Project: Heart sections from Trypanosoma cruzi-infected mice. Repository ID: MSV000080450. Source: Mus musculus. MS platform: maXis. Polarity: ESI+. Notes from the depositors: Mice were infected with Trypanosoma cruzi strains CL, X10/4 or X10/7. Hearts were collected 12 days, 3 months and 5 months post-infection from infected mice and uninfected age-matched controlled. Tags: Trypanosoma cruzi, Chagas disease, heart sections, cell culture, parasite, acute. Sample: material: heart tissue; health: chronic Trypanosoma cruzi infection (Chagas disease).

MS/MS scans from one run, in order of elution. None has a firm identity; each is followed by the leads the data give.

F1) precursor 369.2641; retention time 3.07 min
79.0562; 0.68 (C6H7+) / 81.0362; 0.26 (C5H5O+) / 81.0716; 0.60 (C6H9+) / 83.0505; 0.39 (C5H7O+) / 85.0670; 0.31 (C5H9O+) / 91.0553; 1.00 (C7H7+) / 93.0727; 0.31 (C7H9+) / 95.0509; 0.59 (C6H7O+) / 101.0613; 0.36 (C5H9O2+) / 105.0453; 0.50 / 105.0705; 0.30 (C8H9+) / 107.0882; 0.24 (C8H11+) / 117.0712; 0.24 (C9H9+) / 119.0854; 0.24 (C9H11+) / 130.0802; 0.24 / 145.1042; 0.27 (C11H13+) / 151.1111; 0.35 / 367.2425; 0.72
Assignment: Likely formula C21H36O5 ([M+H]+, ion C21H37O5+).

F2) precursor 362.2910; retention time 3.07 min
79.0563; 1.00 (C6H7+) / 91.0579; 0.77 / 93.0702; 0.50 (C7H9+) / 95.0504; 0.20 (C6H7O+) / 95.0901; 0.32 / 105.0692; 0.19 (C8H9+) / 107.0508; 0.30 (C7H7O+) / 109.0664; 0.24 (C7H9O+) / 109.1023; 0.53 (C8H13+) / 121.0674; 0.23 (C8H9O+) / 125.0969; 0.22 (C8H13O+) / 133.0644; 0.29 (C9H9O+) / 133.1026; 0.19 (C10H13+) / 135.1180; 0.18 (C10H15+) / 155.0856; 0.23 (C12H11+) / 171.0137; 0.23 / 173.1217; 0.27 / 175.1499; 0.21 (C13H19+ loss of C6H21NO5)
Assignment: Best ion formula, uncertain: C19H40NO5+. Another ion of the same compound would help confirm this.

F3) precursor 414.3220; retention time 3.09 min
79.0552; 0.17 (C6H7+) / 81.0716; 0.18 (C6H9+) / 83.0565; 0.05 / 84.0839; 0.08 / 85.0299; 1.00 (C4H5O2+) / 91.0576; 0.05 / 93.0708; 0.05 (C7H9+) / 105.0679; 0.05 / 107.0481; 0.06 / 111.0453; 0.05 (C6H7O2+) / 115.0761; 0.06 (C6H11O2+) / 123.0836; 0.05 (C8H11O+) / 129.0838; 0.05 / 135.1184; 0.07 (C10H15+) / 144.0993; 0.05 / 147.1195; 0.09 (C11H15+) / 412.3026; 0.06 / 414.3241; 0.25 (C23H44NO5+ precursor)
Assignment: Best ion formula, uncertain: C23H44NO5+.

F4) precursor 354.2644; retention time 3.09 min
79.0564; 0.26 (C6H7+) / 80.0515; 0.33 (C5H6N+) / 81.0719; 0.22 (C6H9+) / 91.0559; 0.19 (C7H7+) / 93.0714; 0.29 (C7H9+) / 94.0689; 0.13 / 95.0502; 0.12 (C6H7O+) / 106.0656; 0.11 (C7H8N+) / 117.0718; 0.13 (C9H9+) / 119.0885; 0.12 (C9H11+) / 123.0808; 0.12 (C8H11O+) / 128.0670; 0.10 / 163.1340; 0.11 (C8H19O3+ loss of C12H17NO) / 274.2157; 0.10 / 276.2346; 0.14 (C18H30NO+ loss of C2H6O3) / 277.2175; 0.10 (C18H29O2+ loss of C2H7NO2) / 294.2425; 1.00 (C18H32NO2+ loss of C2H4O2) / 354.2674; 0.18 (C20H36NO4+ precursor)
Assignment: Likely formula C20H35NO4 ([M+H]+, ion C20H36NO4+).

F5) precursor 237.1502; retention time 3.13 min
79.0562; 0.44 (C6H7+ loss of C8H14O3) / 81.0710; 0.41 (C6H9+ loss of C8H12O3) / 85.0291; 0.18 (C4H5O2+ loss of C10H16O) / 91.0564; 1.00 (C7H7+ loss of C7H14O3) / 93.0728; 0.50 / 95.0501; 0.34 (C6H7O+ loss of C8H14O2) / 95.0873; 0.46 (C7H11+ loss of C7H10O3) / 97.0671; 0.19 (C6H9O+ loss of C8H12O2) / 109.0657; 0.28 (C7H9O+ loss of C7H12O2) / 115.0621; 0.25 / 119.9921; 0.20 / 120.0936; 0.19 / 129.0710; 0.24 (C10H9+ loss of C4H12O3) / 134.1147; 0.19 / 136.0820; 0.28 / 141.0727; 0.24 (C11H9+ loss of C3H12O3) / 145.1031; 0.70 (C11H13+ loss of C3H8O3) / 164.0773; 0.17
Assignment: Best ion formula, uncertain: C14H21O3+. A better scan would help confirm this.

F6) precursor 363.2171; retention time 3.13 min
79.0556; 1.00 (C6H7+) / 81.0393; 0.26 / 91.0564; 0.82 (C7H7+) / 93.0705; 0.27 (C7H9+) / 97.1022; 0.25 (C7H13+) / 105.0726; 0.34 (C8H9+) / 107.0551; 0.35 / 118.0770; 0.25 / 129.0726; 0.31 (C10H9+) / 142.0714; 0.29 / 143.0838; 0.21 / 145.0663; 0.22 (C10H9O+) / 147.0807; 0.68 (C10H11O+) / 151.1130; 0.25 (C10H15O+) / 171.0142; 0.30 / 204.1458; 0.28 / 231.1433; 0.20 / 363.2166; 0.59 (C21H31O5+ precursor)
Assignment: Best ion formula, uncertain: C21H31O5+.

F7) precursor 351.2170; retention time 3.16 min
79.0563; 1.00 (C6H7+) / 80.0542; 0.19 / 81.0704; 0.29 (C6H9+) / 91.0552; 0.46 (C7H7+) / 93.0706; 0.24 (C7H9+) / 95.0517; 0.42 (C6H7O+) / 105.0447; 0.21 / 105.0714; 0.70 (C8H9+) / 107.0498; 0.25 (C7H7O+) / 107.0862; 0.19 (C8H11+) / 115.0575; 0.32 / 117.0717; 0.36 (C9H9+) / 119.0872; 0.31 (C9H11+) / 129.0737; 0.21 / 131.0883; 0.33 (C10H11+) / 143.0853; 0.23 (C11H11+) / 276.2368; 0.22 / 294.2465; 0.78
Assignment: Likely formula C20H30O5 ([M+H]+, ion C20H31O5+).

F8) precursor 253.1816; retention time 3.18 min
79.0555; 0.32 (C6H7+ loss of C9H18O3) / 81.0387; 0.15 / 81.0710; 1.00 (C6H9+ loss of C9H16O3) / 95.0908; 0.14 / 99.0812; 0.14 (C6H11O+ loss of C9H14O2) / 105.0444; 0.17 / 109.0657; 0.17 (C7H9O+ loss of C8H16O2) / 113.0256; 0.13 (C5H5O3+ loss of C10H20) / 125.1022; 0.12 / 130.0771; 0.12 / 134.9642; 0.14 / 137.0963; 0.13 (C9H13O+ loss of C6H12O2) / 140.9877; 0.17 / 143.0041; 0.20 / 159.0048; 0.14 / 167.0039; 0.12 / 172.9726; 0.15 / 235.1714; 0.36 (C15H23O2+ loss of H2O)
Assignment: Best ion formula, uncertain: C15H25O3+.
